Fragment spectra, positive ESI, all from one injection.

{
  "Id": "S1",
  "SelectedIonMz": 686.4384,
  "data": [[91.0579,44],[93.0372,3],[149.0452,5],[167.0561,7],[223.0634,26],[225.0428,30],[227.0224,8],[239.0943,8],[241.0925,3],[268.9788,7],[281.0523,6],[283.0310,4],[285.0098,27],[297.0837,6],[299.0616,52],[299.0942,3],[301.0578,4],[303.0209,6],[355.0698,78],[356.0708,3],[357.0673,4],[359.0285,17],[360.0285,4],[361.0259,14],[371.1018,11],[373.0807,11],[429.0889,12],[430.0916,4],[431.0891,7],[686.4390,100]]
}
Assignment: Reads as siloxane background ion. Estimated probability 0.95. It comes off at 13.0 min.

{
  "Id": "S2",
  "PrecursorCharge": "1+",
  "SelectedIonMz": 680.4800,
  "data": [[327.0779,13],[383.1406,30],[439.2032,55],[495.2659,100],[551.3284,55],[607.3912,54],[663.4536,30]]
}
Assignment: Likely Tris(2,4-di-tert-butylphenyl)phosphate, CC(C)(C)c1ccc(OP(=O)(Oc2ccc(C(C)(C)C)cc2C(C)(C)C)Oc2ccc(C(C)(C)C)cc2C(C)(C)C)c(C(C)(C)C)c1 (C42H63O4P, [M+NH4]+). Class: Organic phosphoric acids and derivatives. Estimated probability 0.84. It comes off at 12.9 min.
Fragment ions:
- 327.0779 C18H16O4P+
- 383.1406 C22H24O4P+
- 439.2032 C26H32O4P+
- 495.2659 C30H40O4P+
- 551.3284 C34H48O4P+
- 607.3912 C38H56O4P+ loss of C4H11N
- 663.4536 C42H64O4P+ loss of NH3
Possible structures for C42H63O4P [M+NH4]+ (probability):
- Tris(2,4-di-tert-butylphenyl)phosphate, CC(C)(C)c1ccc(OP(=O)(Oc2ccc(C(C)(C)C)cc2C(C)(C)C)Oc2ccc(C(C)(C)C)cc2C(C)(C)C)c(C(C)(C)C)c1 (84%)
- not listed (16%)

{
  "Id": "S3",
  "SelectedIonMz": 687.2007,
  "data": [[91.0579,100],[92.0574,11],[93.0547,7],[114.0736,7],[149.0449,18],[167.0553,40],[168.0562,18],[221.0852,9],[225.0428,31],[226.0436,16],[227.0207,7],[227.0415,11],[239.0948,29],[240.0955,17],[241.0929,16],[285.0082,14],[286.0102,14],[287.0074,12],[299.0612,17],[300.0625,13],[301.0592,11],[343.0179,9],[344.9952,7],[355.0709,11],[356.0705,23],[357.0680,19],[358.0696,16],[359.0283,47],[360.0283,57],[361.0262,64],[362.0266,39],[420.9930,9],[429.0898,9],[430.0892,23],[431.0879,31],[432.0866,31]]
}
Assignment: Small ions: 149.0449 C5H9O5+, 93.0547 C3H9O3+. It comes off at 12.5 min.

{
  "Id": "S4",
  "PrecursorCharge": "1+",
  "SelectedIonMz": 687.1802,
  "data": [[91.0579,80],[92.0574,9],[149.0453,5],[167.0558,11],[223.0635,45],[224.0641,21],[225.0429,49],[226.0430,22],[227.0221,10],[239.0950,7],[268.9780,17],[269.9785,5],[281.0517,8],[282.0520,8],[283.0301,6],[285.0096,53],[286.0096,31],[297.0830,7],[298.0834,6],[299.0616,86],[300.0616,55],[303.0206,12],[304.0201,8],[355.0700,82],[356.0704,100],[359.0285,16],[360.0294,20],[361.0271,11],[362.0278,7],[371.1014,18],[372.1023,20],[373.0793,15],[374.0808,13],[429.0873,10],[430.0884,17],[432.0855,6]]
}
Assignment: Reads as siloxane background ion. Estimated probability 0.95. It comes off at 13.0 min.

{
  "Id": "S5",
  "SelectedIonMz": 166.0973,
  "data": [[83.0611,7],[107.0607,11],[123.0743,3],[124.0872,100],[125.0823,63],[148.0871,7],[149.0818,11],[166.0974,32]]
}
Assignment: Likely formula C8H11N3O ([M+H]+, ion C8H12N3O+). Estimated probability 0.88. It comes off at 11.8 min.
Fragment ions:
- 83.0611 C4H7N2+ loss of C4H5NO
- 107.0607 C6H7N2+ loss of C2H5NO
- 124.0872 C6H10N3+ loss of C2H2O
- 148.0871 C8H10N3+ loss of H2O
- 166.0974 C8H12N3O+ precursor
Possible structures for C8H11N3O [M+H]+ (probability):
- N-(2,5-dimethylpyrimidin-4-yl)acetamide, CC(=O)Nc1nc(C)ncc1C (in silico) (9%)
- CC(=O)Nc1cnc(C)nc1C (in silico) (4%)
- CC(=O)Nc1nc(C)cnc1C (in silico) (4%)
- not listed (83%)

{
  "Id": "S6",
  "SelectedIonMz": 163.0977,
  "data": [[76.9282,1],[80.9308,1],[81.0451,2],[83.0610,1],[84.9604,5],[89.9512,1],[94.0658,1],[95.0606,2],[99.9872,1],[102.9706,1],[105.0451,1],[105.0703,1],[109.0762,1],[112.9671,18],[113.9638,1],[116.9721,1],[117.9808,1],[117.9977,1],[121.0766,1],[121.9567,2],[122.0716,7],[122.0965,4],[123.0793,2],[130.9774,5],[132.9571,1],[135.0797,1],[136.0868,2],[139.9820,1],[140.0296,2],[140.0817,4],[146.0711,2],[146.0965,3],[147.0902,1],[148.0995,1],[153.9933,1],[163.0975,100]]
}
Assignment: Ion formula C8H11N4+; adduct and structure open. It comes off at 13.1 min.

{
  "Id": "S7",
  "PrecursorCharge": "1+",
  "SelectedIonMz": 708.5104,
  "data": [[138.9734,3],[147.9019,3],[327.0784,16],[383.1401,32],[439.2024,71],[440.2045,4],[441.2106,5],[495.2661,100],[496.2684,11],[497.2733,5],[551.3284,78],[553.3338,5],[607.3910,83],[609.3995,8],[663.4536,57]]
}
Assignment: Formula candidates: C46H66N3O3+, score 0.10. Losses from the precursor: C2H7N to 663.4536. It comes off at 12.5 min.

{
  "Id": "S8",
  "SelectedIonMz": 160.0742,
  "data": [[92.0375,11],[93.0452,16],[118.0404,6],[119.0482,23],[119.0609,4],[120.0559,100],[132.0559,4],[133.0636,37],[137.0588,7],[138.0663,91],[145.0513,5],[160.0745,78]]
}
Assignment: Losses from the precursor: HCN to 133.0636. Small ions: 145.0513 C7H5N4+, 120.0559 C6H6N3+, 118.0404 C6H4N3+, 93.0452 C5H5N2+. It comes off at 11.2 min.

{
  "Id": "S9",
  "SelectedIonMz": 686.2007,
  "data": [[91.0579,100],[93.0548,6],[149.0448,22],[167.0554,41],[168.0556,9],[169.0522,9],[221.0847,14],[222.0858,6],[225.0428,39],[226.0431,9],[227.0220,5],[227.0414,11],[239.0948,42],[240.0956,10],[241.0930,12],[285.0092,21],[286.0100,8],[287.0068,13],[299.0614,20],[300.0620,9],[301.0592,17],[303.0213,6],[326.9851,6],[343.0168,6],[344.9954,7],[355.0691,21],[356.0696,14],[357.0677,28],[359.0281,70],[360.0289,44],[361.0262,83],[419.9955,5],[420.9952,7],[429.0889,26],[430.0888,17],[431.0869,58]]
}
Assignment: Small ions: 168.0556 C10H6N3+, 149.0448 C5H9O5+, 93.0548 C3H9O3+. It comes off at 12.4 min.

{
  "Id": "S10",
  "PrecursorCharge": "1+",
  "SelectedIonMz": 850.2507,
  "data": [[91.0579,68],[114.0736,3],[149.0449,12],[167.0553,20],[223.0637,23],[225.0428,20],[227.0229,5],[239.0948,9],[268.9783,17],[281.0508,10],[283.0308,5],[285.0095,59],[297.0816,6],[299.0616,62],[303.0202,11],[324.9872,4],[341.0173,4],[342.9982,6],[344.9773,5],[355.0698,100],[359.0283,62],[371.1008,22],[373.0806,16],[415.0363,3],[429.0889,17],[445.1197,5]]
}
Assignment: Reads as siloxane background ion. Estimated probability 0.95. It comes off at 11.3 min.

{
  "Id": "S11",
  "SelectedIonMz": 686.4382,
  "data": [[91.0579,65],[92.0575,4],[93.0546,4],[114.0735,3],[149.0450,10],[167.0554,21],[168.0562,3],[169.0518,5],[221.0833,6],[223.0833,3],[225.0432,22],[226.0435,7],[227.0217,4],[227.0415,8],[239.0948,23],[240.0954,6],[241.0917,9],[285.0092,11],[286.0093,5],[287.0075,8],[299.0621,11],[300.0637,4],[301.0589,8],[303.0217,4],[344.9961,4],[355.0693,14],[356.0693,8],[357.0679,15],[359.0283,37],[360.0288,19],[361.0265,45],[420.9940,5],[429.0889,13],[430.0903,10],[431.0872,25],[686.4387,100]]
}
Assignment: Small ions: 169.0518 C9H5N4+, 149.0450 C5H9O5+, 93.0546 C3H9O3+. It comes off at 12.5 min.

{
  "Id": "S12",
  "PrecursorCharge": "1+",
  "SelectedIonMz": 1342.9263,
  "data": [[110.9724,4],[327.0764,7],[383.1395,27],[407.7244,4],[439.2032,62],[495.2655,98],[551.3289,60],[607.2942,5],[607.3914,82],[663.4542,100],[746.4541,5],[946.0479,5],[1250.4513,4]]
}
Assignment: Ion formula C84H130NO8P2+; adduct and structure open. This ion alone may not settle the call. Much of the strong signal is not assigned to this ion. It comes off at 12.6 min.

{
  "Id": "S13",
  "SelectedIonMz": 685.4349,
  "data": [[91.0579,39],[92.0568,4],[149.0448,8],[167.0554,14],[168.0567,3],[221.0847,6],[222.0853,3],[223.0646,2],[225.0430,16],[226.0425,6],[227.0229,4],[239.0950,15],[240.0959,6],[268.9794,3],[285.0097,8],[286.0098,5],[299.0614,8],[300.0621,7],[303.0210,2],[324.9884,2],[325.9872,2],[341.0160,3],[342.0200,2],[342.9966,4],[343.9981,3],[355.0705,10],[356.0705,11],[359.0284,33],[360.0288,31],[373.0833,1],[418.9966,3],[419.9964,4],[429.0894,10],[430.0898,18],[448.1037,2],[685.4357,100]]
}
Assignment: Tentative composition C42H63NaO4P+. This ion alone may not settle the call. It comes off at 12.6 min.

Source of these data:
Instrument: Q Exactive
Run type: blank
Method: positive mode
Data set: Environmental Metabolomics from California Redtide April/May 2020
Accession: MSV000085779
